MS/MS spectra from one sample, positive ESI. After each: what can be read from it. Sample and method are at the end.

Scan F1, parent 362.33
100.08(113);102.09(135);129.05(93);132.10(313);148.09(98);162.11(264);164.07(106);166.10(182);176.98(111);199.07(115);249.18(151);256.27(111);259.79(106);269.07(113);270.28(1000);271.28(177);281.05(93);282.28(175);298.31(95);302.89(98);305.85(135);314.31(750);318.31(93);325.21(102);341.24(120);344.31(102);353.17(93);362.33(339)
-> Tentative composition C20H44NO4+. (p = 0.54). tR 341 s.

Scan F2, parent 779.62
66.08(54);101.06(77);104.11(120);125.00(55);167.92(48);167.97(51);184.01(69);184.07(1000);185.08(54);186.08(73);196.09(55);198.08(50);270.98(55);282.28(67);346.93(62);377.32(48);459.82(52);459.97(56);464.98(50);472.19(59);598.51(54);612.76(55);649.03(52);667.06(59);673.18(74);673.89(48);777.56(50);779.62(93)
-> C42H88N2O8P+; most likely C42H84NO8P as [M+NH4]+. No structure assigned. (p = 0.74). tR 388 s.

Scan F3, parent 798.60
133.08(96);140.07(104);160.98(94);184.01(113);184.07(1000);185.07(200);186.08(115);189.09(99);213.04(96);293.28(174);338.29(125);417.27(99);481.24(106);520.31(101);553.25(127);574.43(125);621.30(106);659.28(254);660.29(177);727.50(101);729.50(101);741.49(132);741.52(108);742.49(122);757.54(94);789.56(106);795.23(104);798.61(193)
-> Tentative composition C45H85NO8P+. tR 465 s.

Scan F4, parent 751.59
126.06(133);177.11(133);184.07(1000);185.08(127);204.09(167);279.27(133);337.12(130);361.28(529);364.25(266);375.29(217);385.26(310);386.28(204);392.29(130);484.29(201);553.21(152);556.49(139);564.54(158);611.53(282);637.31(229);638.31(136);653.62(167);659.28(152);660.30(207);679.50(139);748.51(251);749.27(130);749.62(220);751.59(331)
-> A weak lead: PC 32:0, C40H80NO8P, [M+NH4]+. (p = 0.52). tR 469 s.

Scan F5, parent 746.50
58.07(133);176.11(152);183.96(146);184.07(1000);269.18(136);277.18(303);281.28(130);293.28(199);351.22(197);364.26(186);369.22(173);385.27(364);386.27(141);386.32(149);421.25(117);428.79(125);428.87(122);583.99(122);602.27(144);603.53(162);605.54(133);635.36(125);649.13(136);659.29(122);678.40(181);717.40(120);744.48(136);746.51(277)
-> A weak lead: PS 33:2, C39H72NO10P, [M+H]+. tR 475 s.

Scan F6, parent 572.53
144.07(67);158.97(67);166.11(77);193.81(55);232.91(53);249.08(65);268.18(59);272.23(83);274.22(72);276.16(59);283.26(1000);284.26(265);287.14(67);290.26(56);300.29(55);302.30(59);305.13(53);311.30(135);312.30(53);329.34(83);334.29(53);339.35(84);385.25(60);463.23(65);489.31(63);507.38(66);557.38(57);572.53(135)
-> Tentative composition C34H70NO5+. (p = 0.58). tR 517 s.

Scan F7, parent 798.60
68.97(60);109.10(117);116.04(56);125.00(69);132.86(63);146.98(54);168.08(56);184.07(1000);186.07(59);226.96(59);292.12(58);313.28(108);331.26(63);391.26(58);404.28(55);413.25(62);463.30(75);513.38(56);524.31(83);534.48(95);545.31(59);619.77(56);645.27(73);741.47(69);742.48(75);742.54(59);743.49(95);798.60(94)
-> C45H85NO8P+; most likely C45H84NO8P as [M+H]+. No structure assigned. Class: Glycerophospholipids. (p = 0.74). tR 523 s.

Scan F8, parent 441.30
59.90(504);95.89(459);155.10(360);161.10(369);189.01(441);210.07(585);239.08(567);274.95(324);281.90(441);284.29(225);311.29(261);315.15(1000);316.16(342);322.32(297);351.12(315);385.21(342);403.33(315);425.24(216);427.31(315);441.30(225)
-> Tentatively Diisononyl phthalate, CC(C)CCCCCCOC(=O)c1ccccc1C(=O)OCCCCCCC(C)C or a related isomer (C26H42O4, [M+Na]+). tR 569 s.

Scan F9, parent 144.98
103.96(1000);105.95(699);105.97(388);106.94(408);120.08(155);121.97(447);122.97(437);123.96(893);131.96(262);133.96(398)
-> Reads as inorganic or metal-containing ion. (p = 0.80). tR 578 s.

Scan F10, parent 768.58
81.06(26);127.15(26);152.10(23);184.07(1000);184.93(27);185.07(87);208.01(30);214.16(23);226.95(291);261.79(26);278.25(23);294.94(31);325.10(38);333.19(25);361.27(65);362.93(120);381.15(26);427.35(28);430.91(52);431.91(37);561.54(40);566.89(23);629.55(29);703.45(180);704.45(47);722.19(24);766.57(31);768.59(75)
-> A weak lead: PC O-36:4, C44H83NO7P, [M]+. (p = 0.51). tR 616 s.

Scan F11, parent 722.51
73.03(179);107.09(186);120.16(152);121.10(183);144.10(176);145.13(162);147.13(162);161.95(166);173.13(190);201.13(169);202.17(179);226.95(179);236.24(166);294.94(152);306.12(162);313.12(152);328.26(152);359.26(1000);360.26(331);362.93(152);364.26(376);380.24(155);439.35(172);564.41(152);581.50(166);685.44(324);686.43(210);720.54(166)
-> Tentative composition C41H73NO7P+. tR 648 s.

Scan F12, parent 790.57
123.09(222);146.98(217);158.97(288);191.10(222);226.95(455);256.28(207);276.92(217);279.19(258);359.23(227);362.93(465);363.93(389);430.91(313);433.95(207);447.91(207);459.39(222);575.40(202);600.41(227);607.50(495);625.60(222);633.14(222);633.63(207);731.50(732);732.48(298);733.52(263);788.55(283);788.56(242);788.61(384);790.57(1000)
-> Tentative composition C44H82NNaO7P+. This ion alone may not settle the call. tR 729 s.

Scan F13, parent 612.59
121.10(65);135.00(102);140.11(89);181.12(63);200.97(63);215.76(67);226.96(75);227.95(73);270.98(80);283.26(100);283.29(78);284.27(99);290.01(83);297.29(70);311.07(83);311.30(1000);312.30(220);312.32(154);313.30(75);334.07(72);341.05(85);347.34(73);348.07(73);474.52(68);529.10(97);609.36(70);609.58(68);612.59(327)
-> C38H78NO4+; most likely C38H74O4 as [M+NH4]+. No structure assigned. (p = 0.90). tR 773 s.
Possible structures for C38H74O4 [M+NH4]+ (probability): Glycol distearate, CCCCCCCCCCCCCCCCCC(=O)OCCOC(=O)CCCCCCCCCCCCCCCCC (50%) | ethyl 12-octadecanoyloxyoctadecanoate, CCCCCCCCCCCCCCCCCC(=O)OC(CCCCCC)CCCCCCCCCCC(=O)OCC (3%) | other (47%)

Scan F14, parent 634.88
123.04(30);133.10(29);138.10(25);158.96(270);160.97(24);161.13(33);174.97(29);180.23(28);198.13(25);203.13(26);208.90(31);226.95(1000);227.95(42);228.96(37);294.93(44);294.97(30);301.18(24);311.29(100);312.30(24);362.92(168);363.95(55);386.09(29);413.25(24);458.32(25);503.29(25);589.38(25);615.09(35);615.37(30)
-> Reads as inorganic or metal-containing ion. (p = 0.80). tR 774 s.

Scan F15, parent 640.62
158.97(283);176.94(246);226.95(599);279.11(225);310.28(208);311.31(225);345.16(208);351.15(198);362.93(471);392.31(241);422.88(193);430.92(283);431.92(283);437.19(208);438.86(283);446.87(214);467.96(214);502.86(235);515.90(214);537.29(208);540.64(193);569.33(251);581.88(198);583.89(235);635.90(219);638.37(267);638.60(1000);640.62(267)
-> Reads as inorganic or metal-containing ion. (p = 0.65). tR 780 s.

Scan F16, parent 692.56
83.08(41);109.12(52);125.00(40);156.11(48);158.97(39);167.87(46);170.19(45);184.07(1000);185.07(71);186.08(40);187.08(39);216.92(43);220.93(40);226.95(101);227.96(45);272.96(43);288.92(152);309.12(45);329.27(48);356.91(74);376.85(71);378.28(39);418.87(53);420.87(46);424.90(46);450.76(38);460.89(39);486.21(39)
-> Probably PC O-30:0, C38H78NO7P, as [M+H]+. (p = 0.74). tR 793 s.

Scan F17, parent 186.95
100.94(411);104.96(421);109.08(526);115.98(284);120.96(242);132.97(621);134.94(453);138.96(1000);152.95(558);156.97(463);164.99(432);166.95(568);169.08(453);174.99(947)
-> Reads as inorganic or metal-containing ion. (p = 0.65). tR 821 s.

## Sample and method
Study organism: Bryozoan and Tunicates
MS platform: maXis
Study design: Extracts of bryozoan and tunicate invertebrates from a reef were profiled by UPLC-MS/MS for molecular networking.
Preparation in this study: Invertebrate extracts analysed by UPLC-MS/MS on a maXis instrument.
Run details: material: invertebrate extract (bryozoan or tunicate); method: UPLC-MS/MS, maXis
Dataset: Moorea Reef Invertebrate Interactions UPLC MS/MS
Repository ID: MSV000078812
